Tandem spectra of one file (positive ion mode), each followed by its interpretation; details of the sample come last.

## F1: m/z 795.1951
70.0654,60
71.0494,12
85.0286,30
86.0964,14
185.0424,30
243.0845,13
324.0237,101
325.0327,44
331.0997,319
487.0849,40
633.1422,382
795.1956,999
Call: Precursor loses C6H10O5 to 633.1422. Fragments with one fitting formula: 85.0286 C4H5O2+, 70.0654 C4H8N+. Formula: undetermined. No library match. Eluted at 7.9 min.

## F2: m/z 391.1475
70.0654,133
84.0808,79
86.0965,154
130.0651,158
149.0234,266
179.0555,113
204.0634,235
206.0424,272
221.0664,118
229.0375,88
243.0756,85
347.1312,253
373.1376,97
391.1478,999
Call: Precursor loses H2O to 373.1376. Fragments with one fitting formula: 130.0651 C9H8N+, 86.0965 C5H12N+, 84.0808 C5H10N+, 70.0654 C4H8N+. Formula: undetermined. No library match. Eluted at 7.9 min.

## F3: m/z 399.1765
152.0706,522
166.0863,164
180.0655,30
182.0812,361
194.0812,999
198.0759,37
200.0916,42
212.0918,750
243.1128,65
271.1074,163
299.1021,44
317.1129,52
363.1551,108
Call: Tentative composition C18H27N2O8+. Eluted at 7.9 min.
Fragment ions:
- 152.0706 C8H10NO2+
- 166.0863 C9H12NO2+
- 182.0812 C9H12NO3+
- 194.0812 C10H12NO3+
- 200.0916 C9H14NO4+
- 212.0918 C10H14NO4+
- 271.1074 C15H15N2O3+
- 299.1021 C16H15N2O4+
- 317.1129 C16H17N2O5+
- 363.1551 C18H23N2O6+

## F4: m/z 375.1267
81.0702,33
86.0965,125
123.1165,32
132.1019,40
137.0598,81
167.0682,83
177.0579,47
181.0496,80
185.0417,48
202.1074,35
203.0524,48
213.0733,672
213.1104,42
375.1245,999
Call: Precursor loses C6H10O5 to 213.0733. Fragments with one fitting formula: 132.1019 C6H14NO2+, 86.0965 C5H12N+. Formula: undetermined. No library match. Eluted at 8.0 min.

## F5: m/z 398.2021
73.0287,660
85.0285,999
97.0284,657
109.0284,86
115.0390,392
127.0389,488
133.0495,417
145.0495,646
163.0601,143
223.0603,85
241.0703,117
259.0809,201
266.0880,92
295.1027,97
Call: [M+NH4]+ of C16H28O10; a weak lead is C=C(C)CCOC1OC(COC2OCC(O)C(O)C2O)C(O)C(O)C1O or something close to it. Class: Fatty Acyls. Eluted at 8.0 min.
Chance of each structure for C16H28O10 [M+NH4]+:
- C=C(C)CCOC1OC(COC2OCC(O)C(O)C2O)C(O)C(O)C1O, p=0.08
- C=C(C)CCOC1OC(COC2OC(CO)C(O)C2O)C(O)C(O)C1O, p=0.05
- CCC=CCOC1OC(COC2OCC(O)C(O)C2O)C(O)C(O)C1O, p=0.05
- other, p=0.82
Fragment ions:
- 73.0287 C3H5O2+
- 85.0285 C4H5O2+
- 97.0284 C5H5O2+
- 109.0284 C6H5O2+
- 115.0390 C5H7O3+
- 127.0389 C6H7O3+
- 133.0495 C5H9O4+
- 145.0495 C6H9O4+
- 163.0601 C6H11O5+
- 266.0880 C9H16NO8+
- 295.1027 C11H19O9+

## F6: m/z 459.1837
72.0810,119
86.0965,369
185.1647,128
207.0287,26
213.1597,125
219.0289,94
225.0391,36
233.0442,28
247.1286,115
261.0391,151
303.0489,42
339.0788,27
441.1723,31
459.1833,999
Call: Fragments with one fitting formula: 86.0965 C5H12N+, 72.0810 C4H10N+. Formula: undetermined. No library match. Eluted at 8.0 min.

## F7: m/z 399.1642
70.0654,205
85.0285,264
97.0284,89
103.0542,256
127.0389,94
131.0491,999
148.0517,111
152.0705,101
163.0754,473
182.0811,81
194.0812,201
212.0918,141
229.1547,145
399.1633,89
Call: Fragments with one fitting formula: 152.0705 C8H10NO2+, 127.0389 C6H7O3+, 103.0542 C8H7+, 97.0284 C5H5O2+, 85.0285 C4H5O2+, 70.0654 C4H8N+. Formula: undetermined. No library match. Eluted at 8.0 min.

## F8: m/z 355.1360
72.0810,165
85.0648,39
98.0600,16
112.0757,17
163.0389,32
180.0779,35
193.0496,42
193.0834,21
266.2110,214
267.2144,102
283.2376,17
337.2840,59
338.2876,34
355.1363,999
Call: Tentative composition C13H19N6O6+. Another ion of the same compound would help confirm this. Eluted at 8.0 min.

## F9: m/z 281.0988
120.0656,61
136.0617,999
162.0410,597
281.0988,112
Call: [M+H]+ of C10H12N6O4; best candidate, uncertain: 3-hydroxy-2-(7H-purin-6-ylcarbamoylamino)butanoic acid, CC(O)C(NC(=O)Nc1ncnc2nc[nH]c12)C(=O)O. Eluted at 8.1 min.
Chance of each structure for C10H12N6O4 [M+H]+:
- 3-hydroxy-2-(7H-purin-6-ylcarbamoylamino)butanoic acid, CC(O)C(NC(=O)Nc1ncnc2nc[nH]c12)C(=O)O, p=0.66
- other, p=0.34
Fragment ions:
- 120.0656 C4H10NO3+
- 136.0617 C5H6N5+
- 162.0410 C6H4N5O+
- 281.0988 precursor

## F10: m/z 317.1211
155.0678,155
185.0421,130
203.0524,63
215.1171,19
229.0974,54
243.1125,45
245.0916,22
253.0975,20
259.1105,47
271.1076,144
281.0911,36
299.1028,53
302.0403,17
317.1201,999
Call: Ion C12H22NaO8+, likely [M+Na]+ of C12H22O8; structure open. Eluted at 8.1 min.

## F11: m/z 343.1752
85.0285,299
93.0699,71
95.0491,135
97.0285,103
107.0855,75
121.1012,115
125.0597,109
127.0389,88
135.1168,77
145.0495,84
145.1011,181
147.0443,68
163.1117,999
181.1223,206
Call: Ion C17H27O7+, likely [M+H]+ of C17H26O7; structure open. Eluted at 8.1 min.
Chance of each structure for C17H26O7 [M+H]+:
- Jasmolone glucoside, CCC=CCC1=C(C)C(OC2OC(CO)C(O)C(O)C2O)CC1=O, p=0.13
- other, p=0.87
Fragment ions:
- 85.0285 C4H5O2+
- 93.0699 C7H9+
- 95.0491 C6H7O+
- 97.0285 C5H5O2+
- 107.0855 C8H11+
- 121.1012 C9H13+
- 125.0597 C7H9O2+
- 127.0389 C6H7O3+
- 135.1168 C10H15+
- 145.0495 C6H9O4+
- 145.1011 C11H13+
- 147.0443 C9H7O2+
- 163.1117 C11H15O+
- 181.1223 C11H17O2+

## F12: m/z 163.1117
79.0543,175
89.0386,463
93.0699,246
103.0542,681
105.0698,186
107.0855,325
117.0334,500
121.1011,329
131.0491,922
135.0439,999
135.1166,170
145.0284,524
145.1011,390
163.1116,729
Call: Ion formula C11H15O+; adduct and structure open. Eluted at 8.1 min.
Fragment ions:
- 79.0543 C6H7+
- 89.0386 C7H5+
- 93.0699 C7H9+
- 103.0542 C8H7+
- 105.0698 C8H9+
- 107.0855 C8H11+
- 121.1011 C9H13+
- 135.1166 C10H15+
- 145.1011 C11H13+
- 163.1116 precursor

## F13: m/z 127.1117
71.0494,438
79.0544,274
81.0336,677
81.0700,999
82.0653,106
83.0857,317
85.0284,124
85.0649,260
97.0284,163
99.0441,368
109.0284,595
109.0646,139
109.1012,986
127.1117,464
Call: Ion C8H15O+, likely [M+H]+ of C8H14O; structure open. Class: Organooxygen compounds. Eluted at 8.1 min.
Chance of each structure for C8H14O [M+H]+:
- 6-octenal, CC=CCCCCC=O, p=0.19
- Cyclooctanone, O=C1CCCCCCC1, p=0.05
- 6-methylhept-5-enal, CC(C)=CCCCC=O, p=0.04
- 5-Octen-2-one, CCC=CCCC(C)=O, p=0.03
- other, p=0.69
Fragment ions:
- 71.0494 C4H7O+
- 79.0544 C6H7+
- 81.0700 C6H9+
- 83.0857 C6H11+
- 85.0649 C5H9O+
- 109.1012 C8H13+
- 127.1117 precursor

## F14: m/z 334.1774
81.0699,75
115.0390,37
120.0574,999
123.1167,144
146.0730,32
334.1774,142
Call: Ion C16H29ClNO4+, likely [M+H]+ of C16H28ClNO4; structure open. Eluted at 8.1 min.
Chance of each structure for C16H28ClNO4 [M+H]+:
- CC1(C)CC(OC(=O)CCCC(=O)O)CC(C)(C)N1CCCl (in silico), p=0.14
- other, p=0.86
Fragment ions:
- 81.0699 C6H9+
- 120.0574 C5H11ClN+
- 123.1167 C9H15+
- 334.1774 precursor

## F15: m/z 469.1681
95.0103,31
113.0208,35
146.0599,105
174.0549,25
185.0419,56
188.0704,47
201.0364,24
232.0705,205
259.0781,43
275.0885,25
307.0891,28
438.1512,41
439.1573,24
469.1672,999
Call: [M+Na]+ of C20H30O11; a weak lead is COc1cc(C=CCO)cc(OC)c1OC(CO)COC1OC(CO)C(O)C(O)C1O or something close to it. Eluted at 8.1 min.
Chance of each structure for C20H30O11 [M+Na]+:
- COc1cc(C=CCO)cc(OC)c1OC(CO)COC1OC(CO)C(O)C(O)C1O, p=0.60
- other, p=0.40
Fragment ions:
- 95.0103 C3H4NaO2+
- 113.0208 C3H6NaO3+
- 185.0419 C6H10NaO5+
- 201.0364 C6H10NaO6+
- 232.0705 C11H13NaO4+•
- 259.0781 C9H16NaO7+
- 275.0885 C13H16NaO5+
- 438.1512 C19H27NaO10+•
- 439.1573 C19H28NaO10+
- 469.1672 precursor

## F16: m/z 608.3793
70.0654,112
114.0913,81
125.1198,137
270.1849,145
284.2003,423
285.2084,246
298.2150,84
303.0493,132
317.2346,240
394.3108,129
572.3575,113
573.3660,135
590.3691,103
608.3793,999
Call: Tentative composition C33H54NO9+. This scan alone may not settle the call. Eluted at 8.2 min.
Fragment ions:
- 70.0654 C4H8N+
- 114.0913 C6H12NO+
- 270.1849 C18H24NO+
- 284.2003 C19H26NO+
- 285.2084 C19H27NO+•
- 303.0493 C15H11O7+
- 317.2346 C20H31NO2+•
- 394.3108 C27H40NO+
- 572.3575 C33H50NO7+
- 573.3660 C33H51NO7+•
- 590.3691 C33H52NO8+
- 608.3793 precursor

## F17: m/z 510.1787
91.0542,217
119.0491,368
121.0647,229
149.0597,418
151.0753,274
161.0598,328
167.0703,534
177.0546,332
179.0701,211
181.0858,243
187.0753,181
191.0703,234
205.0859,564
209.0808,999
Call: Tentative composition C24H32NO9S+. Eluted at 8.2 min.
Fragment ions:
- 91.0542 C7H7+
- 119.0491 C8H7O+
- 121.0647 C8H9O+
- 149.0597 C9H9O2+
- 151.0753 C9H11O2+
- 161.0598 C10H9O2+
- 167.0703 C9H11O3+
- 177.0546 C10H9O3+
- 179.0701 C10H11O3+
- 181.0858 C10H13O3+
- 187.0753 C12H11O2+
- 191.0703 C11H11O3+
- 205.0859 C12H13O3+
- 209.0808 C11H13O4+

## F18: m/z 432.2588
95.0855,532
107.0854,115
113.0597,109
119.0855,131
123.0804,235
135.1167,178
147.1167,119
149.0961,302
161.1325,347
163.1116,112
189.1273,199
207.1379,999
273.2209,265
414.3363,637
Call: Ion C21H38NO8+, likely [M+NH4]+ of C21H34O8; structure open. Eluted at 8.2 min.
Fragment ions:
- 95.0855 C7H11+
- 107.0854 C8H11+
- 113.0597 C6H9O2+
- 119.0855 C9H11+
- 123.0804 C8H11O+
- 135.1167 C10H15+
- 147.1167 C11H15+
- 149.0961 C10H13O+
- 161.1325 C12H17+
- 163.1116 C11H15O+
- 189.1273 C13H17O+
- 207.1379 C13H19O2+
- 273.2209 C19H29O+

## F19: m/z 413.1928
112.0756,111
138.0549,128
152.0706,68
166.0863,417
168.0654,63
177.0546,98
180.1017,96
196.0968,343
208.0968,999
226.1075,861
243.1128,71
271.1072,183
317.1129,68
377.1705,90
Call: Fragments with one fitting formula: 168.0654 C8H10NO3+, 152.0706 C8H10NO2+, 138.0549 C7H8NO2+, 112.0756 C6H10NO+. Formula: undetermined. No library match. Eluted at 8.2 min.

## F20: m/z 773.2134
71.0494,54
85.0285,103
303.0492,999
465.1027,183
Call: Ion C33H41O21+, likely [M+H]+ of C33H40O21; structure open. Class: Flavonoids. Eluted at 8.2 min.
Chance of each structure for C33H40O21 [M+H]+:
- CC1OC(OC2C(Oc3c(-c4ccc(O)c(O)c4)oc4cc(OC5OC(CO)C(O)C(O)C5O)cc(O)c4c3=O)OC(CO)C(O)C2O)C(O)C(O)C1O, p=0.08
- CC1OC(OCC2OC(Oc3c(-c4ccc(O)cc4)oc4cc(O)c(OC5OC(CO)C(O)C(O)C5O)c(O)c4c3=O)C(O)C(O)C2O)C(O)C(O)C1O, p=0.04
- CC1OC(OCC2OC(Oc3cc(O)c4c(=O)c(OC5OC(CO)C(O)C(O)C5O)c(-c5ccc(O)c(O)c5)oc4c3)C(O)C(O)C2O)C(O)C(O)C1O, p=0.03
- other, p=0.85
Fragment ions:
- 71.0494 C4H7O+
- 85.0285 C4H5O2+
- 303.0492 C15H11O7+
- 465.1027 C21H21O12+

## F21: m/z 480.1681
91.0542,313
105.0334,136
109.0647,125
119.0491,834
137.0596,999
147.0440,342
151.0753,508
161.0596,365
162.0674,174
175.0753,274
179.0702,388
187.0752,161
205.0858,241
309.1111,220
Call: Tentative composition C23H30NO8S+. Eluted at 8.2 min.
Fragment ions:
- 91.0542 C7H7+
- 105.0334 C7H5O+
- 109.0647 C7H9O+
- 119.0491 C8H7O+
- 137.0596 C8H9O2+
- 147.0440 C9H7O2+
- 151.0753 C9H11O2+
- 161.0596 C10H9O2+
- 162.0674 C10H10O2+•
- 175.0753 C11H11O2+
- 179.0702 C10H11O3+
- 187.0752 C12H11O2+
- 205.0858 C12H13O3+
- 309.1111 C19H17O4+

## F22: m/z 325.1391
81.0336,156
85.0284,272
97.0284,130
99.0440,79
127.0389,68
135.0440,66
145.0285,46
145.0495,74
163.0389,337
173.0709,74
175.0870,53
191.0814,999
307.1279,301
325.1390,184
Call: [M+H]+ of C15H20N2O6, probably Quinoxalinedione + 2Methyl +, Cc1cc2[nH]c(=O)c(=O)n(CC(O)C(O)C(O)CO)c2cc1C. Eluted at 8.3 min.
Chance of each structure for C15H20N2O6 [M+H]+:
- Quinoxalinedione + 2Methyl +, Cc1cc2[nH]c(=O)c(=O)n(CC(O)C(O)C(O)CO)c2cc1C, p=0.77
- other, p=0.23
Fragment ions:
- 81.0336 C5H5O+
- 85.0284 C4H5O2+
- 97.0284 C5H5O2+
- 99.0440 C5H7O2+
- 127.0389 C6H7O3+
- 135.0440 C8H7O2+
- 145.0285 C9H5O2+
- 145.0495 C6H9O4+
- 163.0389 C9H7O3+
- 173.0709 C10H9N2O+
- 175.0870 C10H11N2O+
- 191.0814 C10H11N2O2+ (piece *n1c(=O)c(=O)[nH]c2cc(C)c(C)cc21)
- 307.1279 C15H19N2O5+
- 325.1390 precursor

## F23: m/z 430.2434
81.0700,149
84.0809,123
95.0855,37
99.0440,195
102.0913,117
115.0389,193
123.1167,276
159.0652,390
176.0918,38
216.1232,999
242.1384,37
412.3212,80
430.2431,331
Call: [M+H]+ of C21H35NO8, probably COC(=O)CCC(=O)OCCN1C(C)(C)CC(OC(=O)CCC(=O)OC)CC1(C)C. Eluted at 8.3 min.
Chance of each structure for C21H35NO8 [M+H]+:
- COC(=O)CCC(=O)OCCN1C(C)(C)CC(OC(=O)CCC(=O)OC)CC1(C)C, p=0.77
- other, p=0.23
Fragment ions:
- 81.0700 C6H9+
- 84.0809 C5H10N+ tetrahydropyridinium (piperidine type)
- 99.0440 C5H7O2+
- 102.0913 C5H12NO+
- 115.0389 C5H7O3+ (piece *C(=O)CCC(=O)OC)
- 123.1167 C9H15+
- 159.0652 C7H11O4+ (piece *CCOC(=O)CCC(=O)OC)
- 216.1232 C10H18NO4+
- 430.2431 precursor

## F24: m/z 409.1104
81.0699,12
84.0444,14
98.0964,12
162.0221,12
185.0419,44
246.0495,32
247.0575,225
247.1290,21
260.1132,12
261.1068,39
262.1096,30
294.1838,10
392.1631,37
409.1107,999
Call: Ion C17H22NaO10+, likely [M+Na]+ of C17H22O10; structure open. This scan alone may not settle the call. Eluted at 8.3 min.
Chance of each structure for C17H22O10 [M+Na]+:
- Sinapic acid O-glucoside, COc1cc(C=CC(=O)O)cc(OC)c1OC1OC(CO)C(O)C(O)C1O, p=0.19
- other, p=0.81
Fragment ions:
- 81.0699 C6H9+
- 185.0419 C6H10NaO5+
- 246.0495 C11H11NaO5+•
- 247.0575 C11H12NaO5+
- 409.1107 precursor

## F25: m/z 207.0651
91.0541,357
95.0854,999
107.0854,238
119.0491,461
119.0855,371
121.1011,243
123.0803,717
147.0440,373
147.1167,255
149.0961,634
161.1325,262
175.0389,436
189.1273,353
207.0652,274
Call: Ion formula C11H11O4+; adduct and structure open. Eluted at 8.3 min.
Fragment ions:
- 91.0541 C7H7+
- 107.0854 C8H11+
- 119.0491 C8H7O+
- 119.0855 C9H11+
- 123.0803 C8H11O+
- 147.0440 C9H7O2+
- 175.0389 C10H7O3+
- 207.0652 precursor

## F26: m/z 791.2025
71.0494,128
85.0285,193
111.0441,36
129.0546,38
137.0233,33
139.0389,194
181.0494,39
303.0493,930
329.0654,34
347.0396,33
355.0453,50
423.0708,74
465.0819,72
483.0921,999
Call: Ion C36H39O20+, likely [M+H]+ of C36H38O20; structure open. Eluted at 8.3 min.
Fragment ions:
- 71.0494 C4H7O+
- 85.0285 C4H5O2+
- 139.0389 C7H7O3+
- 303.0493 C15H11O7+
- 355.0453 C18H11O8+
- 423.0708 C22H15O9+
- 465.0819 C24H17O10+
- 483.0921 C24H19O11+

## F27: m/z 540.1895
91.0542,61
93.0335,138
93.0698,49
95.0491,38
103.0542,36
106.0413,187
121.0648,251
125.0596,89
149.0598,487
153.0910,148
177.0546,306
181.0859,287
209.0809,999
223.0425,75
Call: Fragments with one fitting formula: 125.0596 C7H9O2+, 121.0648 C8H9O+, 93.0335 C6H5O+, 91.0542 C7H7+. Tentative formulas, best first: C25H34NO10S+ 0.36; C19H35NNaO15+ 0.15. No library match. Eluted at 8.3 min.

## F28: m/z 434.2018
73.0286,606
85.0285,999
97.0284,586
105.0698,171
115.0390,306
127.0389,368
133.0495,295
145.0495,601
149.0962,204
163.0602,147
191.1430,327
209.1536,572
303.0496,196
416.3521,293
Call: Ion C19H32NO10+, likely [M+NH4]+ of C19H28O10; structure open. Class: Organooxygen compounds. Eluted at 8.3 min.
Chance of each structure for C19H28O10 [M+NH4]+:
- Phenylethyl primeveroside, OC1COC(OCC2OC(OCCc3ccccc3)C(O)C(O)C2O)C(O)C1O, p=0.14
- other, p=0.86
Fragment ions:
- 73.0286 C3H5O2+
- 85.0285 C4H5O2+
- 97.0284 C5H5O2+
- 105.0698 C8H9+
- 115.0390 C5H7O3+
- 127.0389 C6H7O3+
- 133.0495 C5H9O4+
- 145.0495 C6H9O4+
- 149.0962 C10H13O+
- 163.0602 C6H11O5+
- 191.1430 C13H19O+
- 209.1536 C13H21O2+

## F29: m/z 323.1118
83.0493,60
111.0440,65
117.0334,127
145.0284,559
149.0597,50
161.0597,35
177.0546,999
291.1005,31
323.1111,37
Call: [M+H-H2O]+ of C16H20O8; a weak lead is COc1cc(C=CC(=O)OC2C(C)OC(O)C(O)C2O)ccc1O or something close to it. Class: Cinnamic acids and derivatives. Eluted at 8.4 min.
Chance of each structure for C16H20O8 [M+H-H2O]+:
- COc1cc(C=CC(=O)OC2C(C)OC(O)C(O)C2O)ccc1O, p=0.40
- COc1cc(C=CC(=O)OC2C(O)C(C)OC(O)C2O)ccc1O, p=0.06
- COc1cc(C=CC(=O)OC2C(O)OC(C)C(O)C2O)ccc1O, p=0.06
- other, p=0.48
Fragment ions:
- 83.0493 C5H7O+
- 111.0440 C6H7O2+
- 117.0334 C8H5O+
- 145.0284 C9H5O2+
- 149.0597 C9H9O2+
- 177.0546 C10H9O3+
- 323.1111 precursor

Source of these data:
Sample origin: Solanum lycopersicum
Instrument: Q Exactive
Preparation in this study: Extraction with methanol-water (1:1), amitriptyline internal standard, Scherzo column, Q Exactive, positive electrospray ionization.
Extract: methanol-water (1:1)
Method: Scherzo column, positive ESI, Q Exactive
Material: Seedling
Time: 3 days post planting
Dataset: Tomato Endophyte Positive Mode
